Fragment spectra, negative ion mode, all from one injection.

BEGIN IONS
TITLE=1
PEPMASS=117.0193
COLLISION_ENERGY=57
73.030 100 C3H5O2- (loss of CO2)
99.009 10 C4H3O3- (loss of H2O)
99.926 59
100.926 5
117.019 23 C4H5O4- (precursor)
END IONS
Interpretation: Likely Succinic acid, O=C(O)CCC(=O)O (C4H6O4, [M-H]-). Confidence 0.75. The spectrum may be mixed. Eluted at 462 s.
Ranked candidates for C4H6O4 [M-H]-: 0.75 Succinic acid, O=C(O)CCC(=O)O; 0.25 other

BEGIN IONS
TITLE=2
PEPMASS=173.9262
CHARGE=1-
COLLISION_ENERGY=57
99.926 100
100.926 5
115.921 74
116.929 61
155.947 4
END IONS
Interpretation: Reads as metal adduct ion. Confidence 0.86. Eluted at 459 s.

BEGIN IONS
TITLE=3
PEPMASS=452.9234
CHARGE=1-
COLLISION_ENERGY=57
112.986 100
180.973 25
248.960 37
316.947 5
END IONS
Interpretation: Reads as inorganic or metal-containing ion. Confidence 0.80. Eluted at 464 s.

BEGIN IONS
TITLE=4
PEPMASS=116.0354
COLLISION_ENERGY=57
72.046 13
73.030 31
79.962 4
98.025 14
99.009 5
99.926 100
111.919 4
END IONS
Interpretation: Ion formula C4H6NO3-; adduct and structure open. The spectrum may be mixed. Eluted at 461 s.

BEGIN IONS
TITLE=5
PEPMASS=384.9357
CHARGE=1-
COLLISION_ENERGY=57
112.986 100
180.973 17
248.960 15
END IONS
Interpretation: Probably not a sample metabolite as such: salt cluster ion, C6O6F9Na2-. Confidence 0.96. Eluted at 458 s.

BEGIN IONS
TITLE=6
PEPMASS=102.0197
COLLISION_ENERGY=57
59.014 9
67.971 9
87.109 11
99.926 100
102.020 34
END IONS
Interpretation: Ion formula C3H4NO3-; adduct and structure open. This scan alone may not settle the call. The spectrum may be mixed. Eluted at 461 s.

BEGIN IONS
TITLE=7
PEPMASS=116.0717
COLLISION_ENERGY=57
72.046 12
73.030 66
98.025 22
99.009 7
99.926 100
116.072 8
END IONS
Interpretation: C5H10NO2-; most likely C5H11NO2 as [M-H]-. No structure assigned. The spectrum may be mixed. Eluted at 460 s.

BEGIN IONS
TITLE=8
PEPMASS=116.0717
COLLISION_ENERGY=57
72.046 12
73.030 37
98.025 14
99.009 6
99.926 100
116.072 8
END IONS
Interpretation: C5H10NO2-; most likely C5H11NO2 as [M-H]-. No structure assigned. Some main peaks are unassigned, so the spectrum may be mixed. The spectrum may be mixed. Eluted at 465 s.

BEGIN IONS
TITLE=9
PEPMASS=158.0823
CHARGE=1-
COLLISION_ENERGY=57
99.926 10
114.092 18 C6H12NO- (loss of CO2)
124.044 4
130.087 7 C6H12NO2- (loss of CO)
137.062 5
158.082 100 C7H12NO3- (precursor)
END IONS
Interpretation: C7H12NO3-; most likely C7H13NO3 as [M-H]-. No structure assigned. Confidence 0.74. Eluted at 459 s.
Ranked candidates for C7H13NO3 [M-H]-: 0.14 2-formamido-4-methylpentanoic acid, CC(C)CC(NC=O)C(=O)O; 0.05 2-formamido-3-methylpentanoic acid, CCC(C)C(NC=O)C(=O)O; 0.04 4-formamidohexanoic acid, CCC(CCC(=O)O)NC=O; 0.77 other

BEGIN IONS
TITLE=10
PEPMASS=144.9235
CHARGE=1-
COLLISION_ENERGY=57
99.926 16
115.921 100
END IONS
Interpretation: Reads as inorganic or metal-containing ion. Confidence 0.80. Eluted at 461 s.

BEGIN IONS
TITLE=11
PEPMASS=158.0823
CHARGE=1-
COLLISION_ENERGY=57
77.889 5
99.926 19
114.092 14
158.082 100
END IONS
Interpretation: Ion formula probably C7H12NO3-. Eluted at 463 s.

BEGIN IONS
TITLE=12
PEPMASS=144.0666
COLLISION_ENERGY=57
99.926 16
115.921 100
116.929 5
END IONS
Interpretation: Ion formula probably C6H10NO3-. May be an in-source fragment. Some main peaks are unassigned, so the spectrum may be mixed. Eluted at 460 s.

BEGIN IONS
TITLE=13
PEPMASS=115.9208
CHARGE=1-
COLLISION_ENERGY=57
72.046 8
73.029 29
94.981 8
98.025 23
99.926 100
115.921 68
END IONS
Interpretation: Unassigned. Eluted at 460 s.

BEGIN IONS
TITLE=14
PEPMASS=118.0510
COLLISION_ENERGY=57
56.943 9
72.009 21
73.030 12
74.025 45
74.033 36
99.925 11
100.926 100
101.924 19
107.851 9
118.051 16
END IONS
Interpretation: No confident match or formula. The spectrum may be mixed. Eluted at 463 s.

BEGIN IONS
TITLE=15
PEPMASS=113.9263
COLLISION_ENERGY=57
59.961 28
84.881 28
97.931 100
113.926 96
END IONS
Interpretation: Reads as inorganic or metal-containing ion. This scan alone may not settle the call. Confidence 0.78. Eluted at 458 s.

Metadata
Organism listed for the study: Eggerthella lenta
Mass spectrometer: Thermo Q Exactive HF hybrid Orbitrap
This injection: time point: TP3; sample: R_c_TP3i_2; material: Bacterial culture supernatant; strain: c; arg group: R; chromatography: HILIC; ACQUITY UPLC BEH Amide (150 x 2.1mm,1.7um)
Data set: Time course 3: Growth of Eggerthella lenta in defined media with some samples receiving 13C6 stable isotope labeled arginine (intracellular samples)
